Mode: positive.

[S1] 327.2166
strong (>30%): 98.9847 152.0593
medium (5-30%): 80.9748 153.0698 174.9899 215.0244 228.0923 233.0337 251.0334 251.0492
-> Best ion formula, uncertain: C18H31O5+. The call may need more than this one scan. Some main peaks are unassigned, so the spectrum may be mixed. It comes off at 1607 s.

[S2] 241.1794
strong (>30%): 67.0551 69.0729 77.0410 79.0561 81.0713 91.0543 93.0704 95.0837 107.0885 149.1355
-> Low-mass fragments fit 93.0704 C7H9+, 67.0551 C5H7+. No confident formula. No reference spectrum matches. It comes off at 1603 s.

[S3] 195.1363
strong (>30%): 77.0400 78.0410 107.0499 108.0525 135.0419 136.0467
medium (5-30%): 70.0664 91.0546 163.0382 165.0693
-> Low-mass fragments fit 91.0546 C7H7+. Often a marker: 91.0546 (benzyl or tropylium); isomers are possible. No confident formula. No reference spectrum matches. It comes off at 1602 s.

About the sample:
Source given for the study: vinegar
Instrument: Agilent 5977B,  TripleTOF5600
Run details: material: commercial vinegar
Title: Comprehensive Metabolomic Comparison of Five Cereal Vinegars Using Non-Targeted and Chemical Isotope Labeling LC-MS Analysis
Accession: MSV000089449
